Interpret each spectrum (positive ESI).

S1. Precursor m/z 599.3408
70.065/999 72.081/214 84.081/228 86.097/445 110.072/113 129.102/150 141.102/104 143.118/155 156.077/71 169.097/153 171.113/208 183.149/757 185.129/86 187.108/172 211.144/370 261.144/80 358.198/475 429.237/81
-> Fragment formulas: 183.149 C10H19N2O+, 70.065 C4H8N+. Best ion formula, uncertain: C27H47N6O9+. Confidence 0.67. Elutes at 140 s.

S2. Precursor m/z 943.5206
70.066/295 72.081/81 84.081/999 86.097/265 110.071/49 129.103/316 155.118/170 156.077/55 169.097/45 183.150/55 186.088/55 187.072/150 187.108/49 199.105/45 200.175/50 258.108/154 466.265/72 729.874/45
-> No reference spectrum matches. Formula: undetermined. Small ions: 86.097 C5H12N+, 84.081 C5H10N+, 70.066 C4H8N+. Commonly read as 86.097 (leucine or isoleucine immonium), 84.081 (lysine or pipecolate immonium), 70.066 (proline immonium), though other structures fit. Elutes at 141 s.

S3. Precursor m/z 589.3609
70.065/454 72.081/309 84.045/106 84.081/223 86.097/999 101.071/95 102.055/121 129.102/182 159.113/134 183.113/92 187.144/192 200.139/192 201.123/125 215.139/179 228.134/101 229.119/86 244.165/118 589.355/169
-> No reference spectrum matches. Formula: undetermined. Small ions: 86.097 C5H12N+, 72.081 C4H10N+, 70.065 C4H8N+. Commonly read as 86.097 (leucine or isoleucine immonium), 70.065 (proline immonium), though other structures fit. Elutes at 140 s.

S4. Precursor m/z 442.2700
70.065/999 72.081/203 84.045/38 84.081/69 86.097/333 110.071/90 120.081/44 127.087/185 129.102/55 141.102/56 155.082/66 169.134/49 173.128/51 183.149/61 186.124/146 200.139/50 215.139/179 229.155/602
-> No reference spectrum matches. Formula candidates: C25H36N3O4+, score 0.71. Top candidate: [M+H]+ of C25H35N3O4. Under C25H36N3O4+: peaks explained: 229.155 C11H21N2O3+, 86.097 C5H12N+, 72.081 C4H10N+, 70.065 C4H8N+. Elutes at 146 s.

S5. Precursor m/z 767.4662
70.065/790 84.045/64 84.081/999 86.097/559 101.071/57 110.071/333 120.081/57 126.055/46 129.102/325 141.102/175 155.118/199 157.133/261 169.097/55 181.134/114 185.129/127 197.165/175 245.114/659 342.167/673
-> Peaks explained: 245.114 C10H17N2O5+, 86.097 C5H12N+, 84.081 C5H10N+, 70.065 C4H8N+. C36H63N8O10+; most likely C36H62N8O10 as [M+H]+. No structure assigned. Confidence 0.77. Elutes at 140 s.

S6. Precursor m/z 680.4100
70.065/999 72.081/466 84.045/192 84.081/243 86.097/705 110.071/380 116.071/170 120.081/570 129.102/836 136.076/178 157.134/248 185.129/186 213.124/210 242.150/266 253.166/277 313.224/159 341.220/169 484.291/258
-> Best ion formula, uncertain: C31H54N9O8+. This ion alone may not settle the call. Confidence 0.61. Elutes at 143 s.

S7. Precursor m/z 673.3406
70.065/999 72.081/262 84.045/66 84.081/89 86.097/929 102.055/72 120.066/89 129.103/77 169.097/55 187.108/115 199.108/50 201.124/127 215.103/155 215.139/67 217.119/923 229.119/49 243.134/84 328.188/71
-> Best ion formula, uncertain: C29H49N6O12+. Confidence 0.69. Elutes at 144 s.

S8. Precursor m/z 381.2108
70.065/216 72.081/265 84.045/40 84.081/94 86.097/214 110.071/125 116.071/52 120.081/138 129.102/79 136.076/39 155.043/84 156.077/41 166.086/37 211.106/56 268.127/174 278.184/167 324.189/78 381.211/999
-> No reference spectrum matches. Formula candidates: C16H30N4NaO5+, score 0.08. Small ions: 86.097 C5H12N+, 72.081 C4H10N+, 70.065 C4H8N+. Commonly read as 86.097 (leucine or isoleucine immonium), 70.065 (proline immonium), though other structures fit. Elutes at 143 s.

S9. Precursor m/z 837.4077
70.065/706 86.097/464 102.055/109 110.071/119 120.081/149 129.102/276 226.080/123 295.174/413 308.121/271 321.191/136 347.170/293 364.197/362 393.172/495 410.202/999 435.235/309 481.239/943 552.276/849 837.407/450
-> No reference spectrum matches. Formula: undetermined. Small ions: 120.081 C8H10N+, 86.097 C5H12N+, 70.065 C4H8N+. Commonly read as 86.097 (leucine or isoleucine immonium), 70.065 (proline immonium), though other structures fit. Elutes at 145 s.

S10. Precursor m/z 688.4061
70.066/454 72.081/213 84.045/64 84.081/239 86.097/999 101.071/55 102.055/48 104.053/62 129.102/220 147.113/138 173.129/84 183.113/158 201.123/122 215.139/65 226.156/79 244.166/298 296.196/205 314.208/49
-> Assigned ions: 244.166 C11H22N3O3+, 183.113 C9H15N2O2+, 86.097 C5H12N+, 84.081 C5H10N+, 72.081 C4H10N+, 70.066 C4H8N+. Best ion formula, uncertain: C31H58N7O8S+. Confidence 0.71. Elutes at 141 s.
Possible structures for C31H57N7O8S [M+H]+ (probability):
- CCC(C)C(NC(=O)C(NC(=O)C(N)C(C)C)C(C)O)C(=O)NC(CCSC)C(=O)N1CCCC1C(=O)NC(CCCCN)C(=O)O: 21%
- something else: 79%

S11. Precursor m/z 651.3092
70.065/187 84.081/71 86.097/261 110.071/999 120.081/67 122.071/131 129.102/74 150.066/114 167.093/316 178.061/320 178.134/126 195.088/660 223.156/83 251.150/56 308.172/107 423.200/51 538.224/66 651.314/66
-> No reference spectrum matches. Formula: undetermined. Small ions: 167.093 C7H11N4O+, 110.071 C5H8N3+, 86.097 C5H12N+. Commonly read as 110.071 (histidine immonium), 86.097 (leucine or isoleucine immonium), though other structures fit. Elutes at 146 s.

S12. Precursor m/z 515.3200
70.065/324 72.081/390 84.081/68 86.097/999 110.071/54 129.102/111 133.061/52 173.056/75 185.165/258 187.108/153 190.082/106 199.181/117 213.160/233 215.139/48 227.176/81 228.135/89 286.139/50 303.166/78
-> Best ion formula, uncertain: C23H43N6O7+. A better scan would help confirm this. Confidence 0.67. Elutes at 143 s.

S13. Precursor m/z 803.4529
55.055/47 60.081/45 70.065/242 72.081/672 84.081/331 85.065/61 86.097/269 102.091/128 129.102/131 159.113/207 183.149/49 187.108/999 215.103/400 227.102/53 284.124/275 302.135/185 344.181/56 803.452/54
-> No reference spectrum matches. Formula: undetermined. Small ions: 86.097 C5H12N+, 84.081 C5H10N+, 72.081 C4H10N+. Commonly read as 86.097 (leucine or isoleucine immonium), 84.081 (lysine or pipecolate immonium), though other structures fit. Elutes at 139 s.

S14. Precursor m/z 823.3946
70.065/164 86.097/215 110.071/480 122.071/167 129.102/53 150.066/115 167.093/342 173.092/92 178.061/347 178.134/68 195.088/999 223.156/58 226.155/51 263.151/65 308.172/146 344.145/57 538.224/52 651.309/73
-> Best ion formula, uncertain: C38H56N8NaO11+. This ion alone may not settle the call. Confidence 0.73. Elutes at 146 s.

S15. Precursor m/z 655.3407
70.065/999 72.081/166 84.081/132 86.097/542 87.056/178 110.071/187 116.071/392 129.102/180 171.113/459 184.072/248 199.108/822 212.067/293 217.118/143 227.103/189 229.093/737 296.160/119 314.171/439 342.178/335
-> Peaks explained: 229.093 C8H13N4O4+, 199.108 C9H15N2O3+, 86.097 C5H12N+, 70.065 C4H8N+. Best ion formula, uncertain: C28H47N8O10+. Likely class: Polypeptides. Confidence 0.75. Elutes at 147 s.

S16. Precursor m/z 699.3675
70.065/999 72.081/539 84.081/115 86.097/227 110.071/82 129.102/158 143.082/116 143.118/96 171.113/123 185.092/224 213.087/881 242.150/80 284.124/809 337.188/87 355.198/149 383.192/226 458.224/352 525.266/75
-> Fragments: 458.224 C19H32N5O8+, 284.124 C12H18N3O5+, 213.087 C9H13N2O4+, 86.097 C5H12N+, 72.081 C4H10N+, 70.065 C4H8N+. C30H51N8O11+; most likely C30H50N8O11 as [M+H]+. No structure assigned. Likely class: Polypeptides. Confidence 0.84. Elutes at 139 s.

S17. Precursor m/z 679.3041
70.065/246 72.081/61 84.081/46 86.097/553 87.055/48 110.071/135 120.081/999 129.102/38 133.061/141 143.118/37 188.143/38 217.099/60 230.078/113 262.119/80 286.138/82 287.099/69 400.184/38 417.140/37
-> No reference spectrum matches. Formula: undetermined. Small ions: 120.081 C8H10N+, 86.097 C5H12N+, 70.065 C4H8N+. Commonly read as 120.081 (phenylalanine immonium), 86.097 (leucine or isoleucine immonium), 70.065 (proline immonium), though other structures fit. Elutes at 139 s.

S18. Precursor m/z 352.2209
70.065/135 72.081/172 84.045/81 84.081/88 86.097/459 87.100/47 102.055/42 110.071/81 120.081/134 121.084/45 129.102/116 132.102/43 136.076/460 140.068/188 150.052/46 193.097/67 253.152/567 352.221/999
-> Fragments: 253.152 C11H22N2NaO3+, 140.068 C5H11NNaO2+, 136.076 C8H10NO+, 86.097 C5H12N+. C16H31N3NaO4+; most likely C16H31N3O4 as [M+Na]+. No structure assigned. Confidence 0.86. Elutes at 138 s.

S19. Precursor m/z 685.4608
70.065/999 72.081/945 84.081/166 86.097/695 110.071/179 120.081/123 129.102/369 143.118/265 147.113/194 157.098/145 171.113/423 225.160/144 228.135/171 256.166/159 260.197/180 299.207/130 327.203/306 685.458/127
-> Fragments: 171.113 C8H15N2O2+, 147.113 C6H15N2O2+, 143.118 C7H15N2O+, 86.097 C5H12N+, 72.081 C4H10N+, 70.065 C4H8N+. C32H61N8O8+; most likely C32H60N8O8 as [M+H]+. No structure assigned. Confidence 0.81. Elutes at 145 s.

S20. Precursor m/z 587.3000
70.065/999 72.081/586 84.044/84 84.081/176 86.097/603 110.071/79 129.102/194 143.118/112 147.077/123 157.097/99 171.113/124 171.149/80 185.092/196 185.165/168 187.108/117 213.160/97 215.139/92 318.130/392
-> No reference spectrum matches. Formula: undetermined. Small ions: 86.097 C5H12N+, 72.081 C4H10N+, 70.065 C4H8N+. Commonly read as 86.097 (leucine or isoleucine immonium), 70.065 (proline immonium), though other structures fit. Elutes at 146 s.

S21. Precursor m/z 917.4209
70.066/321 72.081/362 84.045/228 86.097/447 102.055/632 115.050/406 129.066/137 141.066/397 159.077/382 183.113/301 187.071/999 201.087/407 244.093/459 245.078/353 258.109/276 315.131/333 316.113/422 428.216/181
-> Fragments: 244.093 C9H14N3O5+, 187.071 C7H11N2O4+, 102.055 C4H8NO2+, 86.097 C5H12N+. C37H61N10O17+; most likely C37H60N10O17 as [M+H]+. No structure assigned. Confidence 0.79. Elutes at 144 s.

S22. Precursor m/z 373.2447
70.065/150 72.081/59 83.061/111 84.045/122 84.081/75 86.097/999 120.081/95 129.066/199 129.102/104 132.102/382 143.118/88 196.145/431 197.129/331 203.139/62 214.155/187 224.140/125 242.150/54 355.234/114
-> Peaks explained: 197.129 C10H17N2O2+, 196.145 C10H18N3O+, 132.102 C6H14NO2+, 86.097 C5H12N+. [M+H]+ of C17H32N4O5; a weak lead is Gln-Leu-Ile, CCC(C)C(NC(=O)C(CC(C)C)NC(=O)C(N)CCC(N)=O)C(=O)O or something close to it. Confidence 0.52. Elutes at 144 s.
Possible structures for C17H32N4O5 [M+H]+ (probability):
- Gln-Ile-Leu, CCC(C)C(NC(=O)C(N)CCC(N)=O)C(=O)NC(CC(C)C)C(=O)O: 8%
- Gln-Leu-Ile, CCC(C)C(NC(=O)C(CC(C)C)NC(=O)C(N)CCC(N)=O)C(=O)O: 5%
- Gln-Leu-Leu, CC(C)CC(NC(=O)C(CC(C)C)NC(=O)C(N)CCC(N)=O)C(=O)O: 5%
- something else: 82%

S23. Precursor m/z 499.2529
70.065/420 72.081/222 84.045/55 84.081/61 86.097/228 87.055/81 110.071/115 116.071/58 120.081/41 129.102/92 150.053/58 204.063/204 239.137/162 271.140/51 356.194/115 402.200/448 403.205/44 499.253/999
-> Main product ions: 402.200 C19H29N3NaO5+, 239.137 C10H20N2NaO3+, 204.063 C9H11NNaO3+, 86.097 C5H12N+, 72.081 C4H10N+, 70.065 C4H8N+. Best ion formula, uncertain: C24H36N4NaO6+. Confidence 0.65. Elutes at 142 s.

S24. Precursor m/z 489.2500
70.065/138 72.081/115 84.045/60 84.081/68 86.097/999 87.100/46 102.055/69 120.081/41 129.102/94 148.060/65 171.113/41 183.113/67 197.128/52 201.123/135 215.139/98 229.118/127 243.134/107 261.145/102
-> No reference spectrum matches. Formula candidates: C28H33N4O4+, score 0.15. Small ions: 86.097 C5H12N+, 72.081 C4H10N+, 70.065 C4H8N+. Commonly read as 86.097 (leucine or isoleucine immonium), though other structures fit. Elutes at 142 s.

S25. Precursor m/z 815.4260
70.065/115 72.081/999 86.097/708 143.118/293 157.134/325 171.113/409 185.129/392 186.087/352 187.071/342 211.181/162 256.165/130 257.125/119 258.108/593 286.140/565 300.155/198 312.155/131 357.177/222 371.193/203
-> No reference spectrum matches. Formula: undetermined. Small ions: 171.113 C8H15N2O2+, 86.097 C5H12N+, 72.081 C4H10N+. Commonly read as 86.097 (leucine or isoleucine immonium), though other structures fit. Elutes at 145 s.

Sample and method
Source: Mus musculus
MS platform: Q Exactive
Method: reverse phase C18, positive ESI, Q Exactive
Extract: methanol-water (1:1)
Data set: ABX 3D Mouse Plates 1-16
